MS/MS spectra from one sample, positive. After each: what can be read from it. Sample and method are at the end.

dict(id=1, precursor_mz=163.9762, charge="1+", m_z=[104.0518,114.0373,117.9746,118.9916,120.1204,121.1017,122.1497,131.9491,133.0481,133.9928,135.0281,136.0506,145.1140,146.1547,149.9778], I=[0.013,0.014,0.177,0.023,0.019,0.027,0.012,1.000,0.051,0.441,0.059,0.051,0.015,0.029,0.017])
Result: Reads as inorganic or metal-containing ion. A better scan would help confirm this. Estimated probability 0.66. Retention time: 8.7 min.

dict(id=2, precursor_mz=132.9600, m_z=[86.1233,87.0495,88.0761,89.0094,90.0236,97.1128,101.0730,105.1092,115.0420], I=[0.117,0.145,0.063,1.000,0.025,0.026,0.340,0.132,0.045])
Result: Reads as inorganic or metal-containing ion. A better scan would help confirm this. Estimated probability 0.78. Retention time: 8.7 min.

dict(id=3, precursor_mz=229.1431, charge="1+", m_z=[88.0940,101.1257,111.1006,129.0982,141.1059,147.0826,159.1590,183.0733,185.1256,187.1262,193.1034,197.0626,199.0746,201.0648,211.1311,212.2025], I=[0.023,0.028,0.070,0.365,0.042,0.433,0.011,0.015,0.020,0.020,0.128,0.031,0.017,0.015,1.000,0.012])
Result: Likely formula C12H20O4 ([M+H]+, ion C12H21O4+). Estimated probability 0.71. Retention time: 8.7 min.
Assigned peaks: 211.1311 C12H19O3+ loss of H2O

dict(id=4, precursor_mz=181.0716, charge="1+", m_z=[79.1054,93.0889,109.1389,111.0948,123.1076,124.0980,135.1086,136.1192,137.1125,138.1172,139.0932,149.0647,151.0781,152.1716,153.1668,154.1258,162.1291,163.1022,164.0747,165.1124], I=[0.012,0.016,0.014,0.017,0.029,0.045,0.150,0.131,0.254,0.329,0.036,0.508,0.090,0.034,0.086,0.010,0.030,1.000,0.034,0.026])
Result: The ion is C7H9N4O2+. A better scan would help confirm this. Some main peaks are unassigned, so the spectrum may be mixed. Retention time: 8.7 min.

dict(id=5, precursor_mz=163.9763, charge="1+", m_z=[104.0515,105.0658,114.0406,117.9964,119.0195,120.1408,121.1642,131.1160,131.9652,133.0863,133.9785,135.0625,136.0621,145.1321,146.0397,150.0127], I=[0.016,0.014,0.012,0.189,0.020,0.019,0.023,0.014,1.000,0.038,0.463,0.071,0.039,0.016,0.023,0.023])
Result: Reads as inorganic or metal-containing ion. Estimated probability 0.80. Retention time: 8.7 min.

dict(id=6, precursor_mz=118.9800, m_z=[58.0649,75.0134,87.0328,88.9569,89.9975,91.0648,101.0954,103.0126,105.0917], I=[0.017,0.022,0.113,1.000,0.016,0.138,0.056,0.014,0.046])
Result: Reads as inorganic or metal-containing ion. A better scan would help confirm this. Estimated probability 0.78. Retention time: 8.7 min.

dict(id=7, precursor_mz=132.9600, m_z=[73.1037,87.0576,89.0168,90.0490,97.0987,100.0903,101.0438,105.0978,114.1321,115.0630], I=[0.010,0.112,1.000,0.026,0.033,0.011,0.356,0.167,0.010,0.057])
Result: Reads as inorganic or metal-containing ion. A better scan would help confirm this. Estimated probability 0.78. Retention time: 8.7 min.

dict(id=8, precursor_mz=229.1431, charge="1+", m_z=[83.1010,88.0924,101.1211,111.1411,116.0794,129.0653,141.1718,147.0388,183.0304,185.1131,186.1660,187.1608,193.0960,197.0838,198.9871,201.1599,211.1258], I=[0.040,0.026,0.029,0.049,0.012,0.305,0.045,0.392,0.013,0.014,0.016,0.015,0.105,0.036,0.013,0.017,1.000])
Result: Best ion formula, uncertain: C12H21O4+. A better scan would help confirm this. Some main peaks are unassigned, so the spectrum may be mixed. Retention time: 8.7 min.

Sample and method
Sample origin: Homo sapiens
Acquired on: LTQ Orbitrap Velos (Thermo Scientific)
Preparation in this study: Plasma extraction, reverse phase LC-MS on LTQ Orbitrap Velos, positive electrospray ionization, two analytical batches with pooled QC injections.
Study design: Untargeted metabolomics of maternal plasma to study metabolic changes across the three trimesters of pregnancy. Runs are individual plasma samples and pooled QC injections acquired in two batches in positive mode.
This injection: material: maternal plasma
Dataset: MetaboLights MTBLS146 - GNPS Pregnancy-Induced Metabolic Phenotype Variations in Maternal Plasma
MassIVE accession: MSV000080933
